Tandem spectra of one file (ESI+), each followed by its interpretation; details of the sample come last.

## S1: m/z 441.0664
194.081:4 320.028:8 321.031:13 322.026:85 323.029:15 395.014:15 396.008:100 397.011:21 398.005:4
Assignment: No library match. Tentative formulas, best first: C22H18ClN2O4S+, score 0.10. Losses from the precursor: C2H7N to 396.008.

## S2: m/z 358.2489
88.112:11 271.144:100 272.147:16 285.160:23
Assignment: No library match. Tentative formulas, best first: C21H32N3O2+, score 0.77. If right, neutral C21H31N3O2, [M+H]+. If C21H32N3O2+: fragment formulas: 285.160 C17H21N2O2+, 271.144 C16H19N2O2+, 88.112 C5H14N+.

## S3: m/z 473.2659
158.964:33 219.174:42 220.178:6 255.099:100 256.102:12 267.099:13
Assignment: Likely formula C29H38O4 ([M+Na]+, ion C29H38NaO4+).
Peaks:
267.099: C15H16NaO3+
255.099: C14H16NaO3+
219.174: C15H23O+

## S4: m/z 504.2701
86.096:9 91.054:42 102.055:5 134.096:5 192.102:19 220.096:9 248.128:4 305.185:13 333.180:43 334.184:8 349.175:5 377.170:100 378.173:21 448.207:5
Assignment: Tentative composition C26H38N3O7+.
Peaks:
448.207: C22H30N3O7+
377.170: C19H25N2O6+
349.175: C18H25N2O5+
333.180: C18H25N2O4+
305.185: C17H25N2O3+
248.128: C14H18NO3+
220.096: C12H14NO3+
192.102: C11H14NO2+
134.096: C9H12N+
102.055: C4H8NO2+
91.054: C7H7+
86.096: C5H12N+

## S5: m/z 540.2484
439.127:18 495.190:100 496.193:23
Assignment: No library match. Tentative formulas, best first: C32H34N3O5+, score 0.14. Losses from the precursor: C2H7N to 495.190.

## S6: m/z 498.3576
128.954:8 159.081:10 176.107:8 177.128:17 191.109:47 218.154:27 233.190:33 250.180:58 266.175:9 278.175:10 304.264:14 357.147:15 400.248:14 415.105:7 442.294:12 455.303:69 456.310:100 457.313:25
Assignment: Tentative composition C31H48NO4+.
Peaks:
456.310: C28H42NO4+
455.303: C28H41NO4+•
442.294: C27H40NO4+
400.248: C24H34NO4+
304.264: C20H34NO+
278.175: C16H24NO3+
266.175: C15H24NO3+
250.180: C15H24NO2+
233.190: C16H25O+
218.154: C14H20NO+
177.128: C12H17O+
176.107: C11H14NO+
159.081: C11H11O+

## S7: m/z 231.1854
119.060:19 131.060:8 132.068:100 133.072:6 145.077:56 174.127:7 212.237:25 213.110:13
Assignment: Tentatively 2-octyl-1H-benzimidazole, CCCCCCCCc1nc2ccccc2[nH]1 (C15H22N2, [M+H]+). Class: Benzimidazoles.
Peaks:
174.127: C12H16N+
145.077: C9H9N2+
132.068: C8H8N2+•
131.060: C8H7N2+
119.060: C7H7N2+
Ranked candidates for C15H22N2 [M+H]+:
2-octyl-1H-benzimidazole, CCCCCCCCc1nc2ccccc2[nH]1 (66%)
not listed (34%)

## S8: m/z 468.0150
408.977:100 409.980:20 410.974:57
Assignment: Reads as inorganic or metal-containing ion.

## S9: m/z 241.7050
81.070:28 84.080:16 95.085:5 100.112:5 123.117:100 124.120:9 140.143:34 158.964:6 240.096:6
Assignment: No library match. No confident formula.

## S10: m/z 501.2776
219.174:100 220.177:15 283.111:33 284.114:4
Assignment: Likely formula C28H40N2O4S ([M+H]+, ion C28H41N2O4S+).
Peaks:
283.111: C13H19N2O3S+
219.174: C15H23O+
Ranked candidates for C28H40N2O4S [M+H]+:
CC(=O)NC(CSCc1cc(C(C)(C)C)c(O)c(C(C)(C)C)c1)C(=O)NCCc1ccc(O)cc1 (in silico) (10%)
not listed (90%)

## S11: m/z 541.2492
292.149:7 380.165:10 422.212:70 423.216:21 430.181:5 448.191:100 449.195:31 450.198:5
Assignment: Likely atorvastatin lactone, CC(C)c1c(C(=O)Nc2ccccc2)c(-c2ccccc2)c(-c2ccc(F)cc2)n1CCC1CC(O)CC(=O)O1 (C33H33FN2O4, [M+H]+). Class: Pyrroles.
Peaks:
430.181: C27H25FNO3+
380.165: C23H23FNO3+
292.149: C20H19FN+
Ranked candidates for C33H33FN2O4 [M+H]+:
atorvastatin lactone, CC(C)c1c(C(=O)Nc2ccccc2)c(-c2ccccc2)c(-c2ccc(F)cc2)n1CCC1CC(O)CC(=O)O1 (73%)
CC(C)c1c(C(=O)Nc2ccccc2)c(-c2ccccc2)c(-c2ccc(F)cc2)n1CCC(O)CC=CC(=O)O (9%)
not listed (18%)

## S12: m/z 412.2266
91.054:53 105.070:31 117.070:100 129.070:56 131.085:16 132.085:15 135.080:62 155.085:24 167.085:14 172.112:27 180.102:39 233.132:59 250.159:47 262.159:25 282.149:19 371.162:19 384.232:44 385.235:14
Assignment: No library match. Tentative formulas, best first: C28H30NO2+, score 0.71. If C28H30NO2+: assigned ions: 384.232 C27H30NO+, 282.149 C18H20NO2+, 262.159 C19H20N+, 250.159 C18H20N+, 233.132 C18H17+, 180.102 C10H14NO2+, 172.112 C12H14N+, 167.085 C13H11+, 155.085 C12H11+, 135.080 C9H11O+, 131.085 C10H11+, 129.070 C10H9+, 117.070 C9H9+, 105.070 C8H9+, 91.054 C7H7+. Losses from the precursor: CO to 384.232.

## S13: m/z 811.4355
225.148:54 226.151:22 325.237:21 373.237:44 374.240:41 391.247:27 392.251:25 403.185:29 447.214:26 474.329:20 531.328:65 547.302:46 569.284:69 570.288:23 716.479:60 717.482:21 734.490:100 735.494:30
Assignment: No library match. No confident formula.

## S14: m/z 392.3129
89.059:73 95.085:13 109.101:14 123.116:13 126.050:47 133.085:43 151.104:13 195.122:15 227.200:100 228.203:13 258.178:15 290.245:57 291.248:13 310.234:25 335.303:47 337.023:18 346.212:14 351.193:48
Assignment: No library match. No confident formula. Small ions: 133.085 C6H13O3+, 123.116 C9H15+, 109.101 C8H13+, 95.085 C7H11+, 89.059 C4H9O2+.

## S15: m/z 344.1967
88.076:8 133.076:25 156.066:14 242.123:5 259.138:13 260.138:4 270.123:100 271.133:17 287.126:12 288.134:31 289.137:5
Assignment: Tentative composition C19H26N3O3+.
Peaks:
288.134: C15H18N3O3+
287.126: C15H17N3O3+•
271.133: C17H19O3+
270.123: C15H16N3O2+
156.066: C7H10NO3+
133.076: C8H9N2+
88.076: C4H10NO+
Ranked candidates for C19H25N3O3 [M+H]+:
CN1N=C2CCN(C(=O)OC(C)(C)C)CC2(Cc2ccccc2)C1=O (11%)
not listed (89%)

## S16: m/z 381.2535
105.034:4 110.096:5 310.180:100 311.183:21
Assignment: Tentative composition C24H33N2O2+.
Peaks:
310.180: C20H24NO2+
110.096: C7H12N+
105.034: C7H5O+

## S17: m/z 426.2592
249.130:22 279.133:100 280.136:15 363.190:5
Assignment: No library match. Tentative formulas, best first: C21H36N3O6+, score 0.15.

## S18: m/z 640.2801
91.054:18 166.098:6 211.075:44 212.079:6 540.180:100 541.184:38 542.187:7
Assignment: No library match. No confident formula. Small ions: 166.098 C8H12N3O+, 91.054 C7H7+.

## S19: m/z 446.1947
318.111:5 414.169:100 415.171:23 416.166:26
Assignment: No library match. Tentative formulas, best first: C27H28NO5+, score 0.25; C19H32N3O7S+, score 0.15. Losses from the precursor: CH4O to 414.169.

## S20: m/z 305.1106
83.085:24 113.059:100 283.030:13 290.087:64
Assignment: Tentative composition C13H18N2NaO5+.
Peaks:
290.087: C12H15N2NaO5+•
113.059: C6H9O2+
83.085: C6H11+

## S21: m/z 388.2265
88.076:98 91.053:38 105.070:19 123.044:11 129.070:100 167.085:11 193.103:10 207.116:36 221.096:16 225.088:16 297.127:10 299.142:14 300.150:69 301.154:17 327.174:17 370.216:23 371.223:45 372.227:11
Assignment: Tentatively tamoxifen N-oxide, CCC(=C(c1ccccc1)c1ccc(OCC[N+](C)(C)[O-])cc1)c1ccccc1 (C26H29NO2, [M+H]+). Class: Stilbenes.
Peaks:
371.223: C26H29NO+•
370.216: C26H28NO+
327.174: C24H23O+
300.150: C22H20O+•
299.142: C22H19O+
221.096: C16H13O+
207.116: C16H15+
167.085: C13H11+
129.070: C10H9+
123.044: C7H7O2+
105.070: C8H9+
91.053: C7H7+
88.076: C4H10NO+
Ranked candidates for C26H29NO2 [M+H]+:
tamoxifen N-oxide, CCC(=C(c1ccccc1)c1ccc(OCC[N+](C)(C)[O-])cc1)c1ccccc1 (67%)
not listed (33%)

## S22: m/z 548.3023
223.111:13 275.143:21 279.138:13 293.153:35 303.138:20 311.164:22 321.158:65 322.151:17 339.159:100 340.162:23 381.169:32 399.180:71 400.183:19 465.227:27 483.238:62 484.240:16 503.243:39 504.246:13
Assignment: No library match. No confident formula. Losses from the precursor: C2H7N to 503.243.

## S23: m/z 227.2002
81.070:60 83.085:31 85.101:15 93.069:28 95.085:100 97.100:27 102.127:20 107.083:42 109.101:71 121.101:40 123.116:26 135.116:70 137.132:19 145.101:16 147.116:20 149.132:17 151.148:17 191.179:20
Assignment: Likely formula C14H26O2 ([M+H]+, ion C14H27O2+).
Peaks:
191.179: C14H23+
151.148: C11H19+
149.132: C11H17+
147.116: C11H15+
137.132: C10H17+
123.116: C9H15+
121.101: C9H13+
109.101: C8H13+
95.085: C7H11+
93.069: C7H9+
85.101: C6H13+
83.085: C6H11+
81.070: C6H9+
Ranked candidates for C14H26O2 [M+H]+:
14-hydroxytetradec-9-en-2-one, CC(=O)CCCCCCC=CCCCCO (26%)
not listed (74%)

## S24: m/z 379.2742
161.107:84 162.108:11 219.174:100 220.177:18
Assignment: Likely formula C25H34N2O ([M+H]+, ion C25H35N2O+).
Peaks:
219.174: C15H23O+
161.107: C10H13N2+

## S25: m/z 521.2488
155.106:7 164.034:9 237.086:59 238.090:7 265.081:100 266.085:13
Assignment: Tentative composition C26H37N2O9+. The call may need more than this one scan.
Peaks:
265.081: C12H13N2O5+
237.086: C11H13N2O4+
164.034: C8H6NO3+
155.106: C9H15O2+
Ranked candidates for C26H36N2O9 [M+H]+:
Antimycin A3, CCCCC1C(=O)OC(C)C(NC(=O)c2cccc(NC=O)c2O)C(=O)OC(C)C1OC(=O)CC(C)C (37%)
Antimycin A3a 2'R-epimer, CCCCC1C(=O)OC(C)C(NC(=O)c2cccc(NC=O)c2O)C(=O)OC(C)C1OC(=O)C(C)CC (4%)
not listed (59%)
